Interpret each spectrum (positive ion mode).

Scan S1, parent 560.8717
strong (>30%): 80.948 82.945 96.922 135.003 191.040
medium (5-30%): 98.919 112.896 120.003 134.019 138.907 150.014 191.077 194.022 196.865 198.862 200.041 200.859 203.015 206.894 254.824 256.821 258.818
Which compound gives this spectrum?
Reads as inorganic or metal-containing ion. RT 0.2 min.

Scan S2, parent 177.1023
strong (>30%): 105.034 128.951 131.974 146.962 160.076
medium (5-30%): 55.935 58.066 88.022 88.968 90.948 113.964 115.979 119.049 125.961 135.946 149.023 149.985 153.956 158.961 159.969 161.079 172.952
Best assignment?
Ion formula probably C10H13N2O+. Much of the strong signal is not assigned to this ion. RT 0.5 min.

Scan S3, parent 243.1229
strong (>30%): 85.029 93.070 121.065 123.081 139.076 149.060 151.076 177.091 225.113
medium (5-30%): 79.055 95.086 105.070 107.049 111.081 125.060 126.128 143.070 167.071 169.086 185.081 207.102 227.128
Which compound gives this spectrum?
Neutral losses: H2O to 225.113, 2 H2O to 207.102, C5H8O4 to 111.081. Fragments with one fitting formula: 169.086 C9H13O3+, 167.071 C9H11O3+, 151.076 C9H11O2+, 143.070 C7H11O3+, 139.076 C8H11O2+, 125.060 C7H9O2+, 123.081 C8H11O+, 121.065 C8H9O+, 111.081 C7H11O+, 107.049 C7H7O+, 105.070 C8H9+, 95.086 C7H11+, 93.070 C7H9+, 85.029 C4H5O2+, 79.055 C6H7+. RT 2.3 min.

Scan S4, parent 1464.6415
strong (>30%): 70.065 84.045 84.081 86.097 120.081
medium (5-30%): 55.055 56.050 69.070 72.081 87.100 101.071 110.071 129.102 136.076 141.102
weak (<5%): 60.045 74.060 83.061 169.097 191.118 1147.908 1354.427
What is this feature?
Fragments with one fitting formula: 141.102 C7H13N2O+, 136.076 C8H10NO+, 129.102 C6H13N2O+, 120.081 C8H10N+, 110.071 C5H8N3+, 101.071 C4H9N2O+, 86.097 C5H12N+, 84.081 C5H10N+, 84.045 C4H6NO+, 72.081 C4H10N+, 70.065 C4H8N+, 69.070 C5H9+, 56.050 C3H6N+, 55.055 C4H7+. RT 3.7 min.

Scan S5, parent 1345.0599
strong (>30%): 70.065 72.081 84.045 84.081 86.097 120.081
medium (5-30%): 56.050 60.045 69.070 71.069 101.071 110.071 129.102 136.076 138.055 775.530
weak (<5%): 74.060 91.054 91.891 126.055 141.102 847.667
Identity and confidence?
Fragments with one fitting formula: 138.055 C7H8NO2+, 136.076 C8H10NO+, 129.102 C6H13N2O+, 120.081 C8H10N+, 110.071 C5H8N3+, 101.071 C4H9N2O+, 86.097 C5H12N+, 84.081 C5H10N+, 84.045 C4H6NO+, 72.081 C4H10N+, 70.065 C4H8N+, 69.070 C5H9+, 60.045 C2H6NO+, 56.050 C3H6N+. RT 3.8 min.

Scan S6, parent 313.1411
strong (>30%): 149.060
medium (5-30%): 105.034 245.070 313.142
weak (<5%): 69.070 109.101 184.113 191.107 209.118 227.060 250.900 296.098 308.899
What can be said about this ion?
C14H26KO5+; most likely C14H26O5 as [M+K]+. No structure assigned. Another ion of the same compound would help confirm this. RT 3.8 min.
Annotated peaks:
  105.034 = C7H5O+
  149.060 = C9H9O2+ loss of C5H17KO3
  313.142 = C14H26KO5+ precursor

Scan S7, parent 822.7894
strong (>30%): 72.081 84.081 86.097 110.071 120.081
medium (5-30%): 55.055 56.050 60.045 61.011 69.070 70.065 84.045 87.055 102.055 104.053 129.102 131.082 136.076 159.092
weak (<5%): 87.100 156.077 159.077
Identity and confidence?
Fragments with one fitting formula: 159.092 C10H11N2+, 136.076 C8H10NO+, 131.082 C5H11N2O2+, 129.102 C6H13N2O+, 120.081 C8H10N+, 110.071 C5H8N3+, 102.055 C4H8NO2+, 87.055 C3H7N2O+, 86.097 C5H12N+, 84.081 C5H10N+, 84.045 C4H6NO+, 72.081 C4H10N+, 70.065 C4H8N+, 69.070 C5H9+, 60.045 C2H6NO+, 56.050 C3H6N+. RT 3.9 min.

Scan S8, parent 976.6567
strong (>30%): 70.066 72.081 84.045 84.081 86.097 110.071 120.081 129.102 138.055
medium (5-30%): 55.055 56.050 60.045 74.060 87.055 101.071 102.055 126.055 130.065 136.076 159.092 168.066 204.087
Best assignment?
Fragments with one fitting formula: 168.066 C8H10NO3+, 159.092 C10H11N2+, 138.055 C7H8NO2+, 136.076 C8H10NO+, 130.065 C9H8N+, 129.102 C6H13N2O+, 126.055 C6H8NO2+, 120.081 C8H10N+, 110.071 C5H8N3+, 102.055 C4H8NO2+, 101.071 C4H9N2O+, 87.055 C3H7N2O+, 86.097 C5H12N+, 84.081 C5H10N+, 84.045 C4H6NO+, 74.060 C3H8NO+, 72.081 C4H10N+, 70.066 C4H8N+, 60.045 C2H6NO+, 56.050 C3H6N+. RT 4.0 min.

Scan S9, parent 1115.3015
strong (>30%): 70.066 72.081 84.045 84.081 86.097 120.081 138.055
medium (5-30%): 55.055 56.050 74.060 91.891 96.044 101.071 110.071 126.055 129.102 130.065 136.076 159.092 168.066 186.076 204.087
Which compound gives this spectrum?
Fragments with one fitting formula: 168.066 C8H10NO3+, 159.092 C10H11N2+, 138.055 C7H8NO2+, 136.076 C8H10NO+, 130.065 C9H8N+, 129.102 C6H13N2O+, 126.055 C6H8NO2+, 120.081 C8H10N+, 110.071 C5H8N3+, 101.071 C4H9N2O+, 96.044 C5H6NO+, 86.097 C5H12N+, 84.081 C5H10N+, 84.045 C4H6NO+, 74.060 C3H8NO+, 72.081 C4H10N+, 70.066 C4H8N+, 56.050 C3H6N+. RT 4.0 min.

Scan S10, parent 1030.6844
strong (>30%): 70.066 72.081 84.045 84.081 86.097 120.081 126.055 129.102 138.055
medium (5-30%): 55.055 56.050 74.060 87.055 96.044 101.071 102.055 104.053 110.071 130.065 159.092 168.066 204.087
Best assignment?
C58H96NO14+; most likely C29H46O7 as [2M+NH4]+. No structure assigned. Likely class: Prenol lipids. Another ion of the same compound would help confirm this. RT 4.0 min.
Annotated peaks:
  55.055 = C4H7+
  56.050 = C3H6N+
  70.066 = C4H8N+
  72.081 = C4H10N+
  74.060 = C3H8NO+
  84.045 = C4H6NO+
  84.081 = C5H10N+
  86.097 = C5H12N+
  96.044 = C5H6NO+
  102.055 = C4H8NO2+
  120.081 = C8H10N+
  126.055 = C6H8NO2+
  130.065 = C9H8N+
  138.055 = C7H8NO2+
  168.066 = C8H10NO3+
  204.087 = C8H14NO5+

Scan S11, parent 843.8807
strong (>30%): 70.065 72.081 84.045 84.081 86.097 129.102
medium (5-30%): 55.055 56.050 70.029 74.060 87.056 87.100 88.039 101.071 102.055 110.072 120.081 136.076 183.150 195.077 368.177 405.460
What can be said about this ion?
Fragments with one fitting formula: 136.076 C8H10NO+, 129.102 C6H13N2O+, 120.081 C8H10N+, 110.072 C5H8N3+, 102.055 C4H8NO2+, 101.071 C4H9N2O+, 88.039 C3H6NO2+, 87.056 C3H7N2O+, 86.097 C5H12N+, 84.081 C5H10N+, 84.045 C4H6NO+, 74.060 C3H8NO+, 72.081 C4H10N+, 70.065 C4H8N+, 70.029 C3H4NO+, 56.050 C3H6N+, 55.055 C4H7+. RT 4.3 min.

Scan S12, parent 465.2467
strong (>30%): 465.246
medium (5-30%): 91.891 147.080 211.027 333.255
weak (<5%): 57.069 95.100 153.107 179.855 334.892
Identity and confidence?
The ion is C23H38NaO8+. Another ion of the same compound would help confirm this. RT 5.5 min.

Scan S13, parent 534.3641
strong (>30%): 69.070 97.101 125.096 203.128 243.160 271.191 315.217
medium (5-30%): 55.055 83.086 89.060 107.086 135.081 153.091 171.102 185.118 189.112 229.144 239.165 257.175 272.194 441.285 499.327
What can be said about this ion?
C27H52NO9+; most likely C27H48O9 as [M+NH4]+. No structure assigned. RT 5.6 min.
Annotated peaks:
  55.055 = C4H7+
  69.070 = C5H9+
  83.086 = C6H11+
  89.060 = C4H9O2+
  97.101 = C7H13+
  107.086 = C8H11+
  125.096 = C8H13O+
  135.081 = C9H11O+
  153.091 = C9H13O2+
  171.102 = C9H15O3+
  185.118 = C10H17O3+
  189.112 = C9H17O4+
  203.128 = C10H19O4+
  229.144 = C12H21O4+
  239.165 = C14H23O3+
  243.160 = C13H23O4+
  257.175 = C14H25O4+
  271.191 = C15H27O4+
  315.217 = C17H31O5+
  441.285 = C24H41O7+ loss of C3H11NO2
  499.327 = C27H47O8+ loss of H2O + NH3

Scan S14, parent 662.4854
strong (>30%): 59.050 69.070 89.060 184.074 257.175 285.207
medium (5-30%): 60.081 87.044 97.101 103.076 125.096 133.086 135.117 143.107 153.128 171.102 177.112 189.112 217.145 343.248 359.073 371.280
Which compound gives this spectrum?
Fragments with one fitting formula: 171.102 C9H15O3+, 153.128 C10H17O+, 143.107 C8H15O2+, 135.117 C10H15+, 133.086 C6H13O3+, 125.096 C8H13O+, 103.076 C5H11O2+, 97.101 C7H13+, 89.060 C4H9O2+, 87.044 C4H7O2+, 69.070 C5H9+, 60.081 C3H10N+, 59.050 C3H7O+. RT 6.3 min.

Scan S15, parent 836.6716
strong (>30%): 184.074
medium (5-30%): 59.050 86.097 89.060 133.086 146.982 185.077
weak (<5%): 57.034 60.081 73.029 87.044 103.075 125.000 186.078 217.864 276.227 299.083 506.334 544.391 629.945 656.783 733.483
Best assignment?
Fragments with one fitting formula: 133.086 C6H13O3+, 89.060 C4H9O2+, 86.097 C5H12N+, 59.050 C3H7O+. RT 6.7 min.

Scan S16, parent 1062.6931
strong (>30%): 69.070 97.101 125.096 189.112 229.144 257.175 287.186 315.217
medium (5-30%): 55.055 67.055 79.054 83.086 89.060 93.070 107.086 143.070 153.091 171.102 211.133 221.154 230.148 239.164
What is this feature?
Fragments with one fitting formula: 171.102 C9H15O3+, 153.091 C9H13O2+, 143.070 C7H11O3+, 125.096 C8H13O+, 107.086 C8H11+, 97.101 C7H13+, 93.070 C7H9+, 89.060 C4H9O2+, 83.086 C6H11+, 79.054 C6H7+, 69.070 C5H9+, 67.055 C5H7+. RT 6.9 min.

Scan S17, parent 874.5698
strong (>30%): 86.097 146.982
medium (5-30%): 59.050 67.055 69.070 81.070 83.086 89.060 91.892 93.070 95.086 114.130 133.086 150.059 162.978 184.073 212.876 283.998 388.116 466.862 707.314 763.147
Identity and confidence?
Fragments with one fitting formula: 133.086 C6H13O3+, 95.086 C7H11+, 93.070 C7H9+, 89.060 C4H9O2+, 86.097 C5H12N+, 83.086 C6H11+, 81.070 C6H9+, 69.070 C5H9+, 67.055 C5H7+, 59.050 C3H7O+. RT 6.9 min.

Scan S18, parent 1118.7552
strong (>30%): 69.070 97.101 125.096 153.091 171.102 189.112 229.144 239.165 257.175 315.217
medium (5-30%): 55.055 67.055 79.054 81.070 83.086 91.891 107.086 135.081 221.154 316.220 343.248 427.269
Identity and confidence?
Fragments with one fitting formula: 171.102 C9H15O3+, 135.081 C9H11O+, 125.096 C8H13O+, 107.086 C8H11+, 97.101 C7H13+, 83.086 C6H11+, 81.070 C6H9+, 79.054 C6H7+, 69.070 C5H9+, 67.055 C5H7+, 55.055 C4H7+. RT 7.3 min.

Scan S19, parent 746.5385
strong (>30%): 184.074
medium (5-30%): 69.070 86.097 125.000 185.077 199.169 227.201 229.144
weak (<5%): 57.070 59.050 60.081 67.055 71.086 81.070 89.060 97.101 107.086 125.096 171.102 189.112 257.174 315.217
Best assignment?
Fragments with one fitting formula: 86.097 C5H12N+, 69.070 C5H9+. RT 7.3 min.

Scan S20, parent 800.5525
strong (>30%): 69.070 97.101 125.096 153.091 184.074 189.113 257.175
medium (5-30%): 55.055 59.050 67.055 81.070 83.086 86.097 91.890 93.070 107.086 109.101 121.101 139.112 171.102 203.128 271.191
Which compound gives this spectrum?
Fragments with one fitting formula: 171.102 C9H15O3+, 153.091 C9H13O2+, 139.112 C9H15O+, 125.096 C8H13O+, 121.101 C9H13+, 109.101 C8H13+, 107.086 C8H11+, 97.101 C7H13+, 93.070 C7H9+, 86.097 C5H12N+, 83.086 C6H11+, 81.070 C6H9+, 69.070 C5H9+, 67.055 C5H7+, 59.050 C3H7O+, 55.055 C4H7+. RT 7.5 min.

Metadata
Sample origin: Mus musculus
Acquired on: Q Exactive
This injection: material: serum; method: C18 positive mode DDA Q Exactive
Study: Maternal Infant Mouse Antibiotics
Keywords: antibiotics, milk
MassIVE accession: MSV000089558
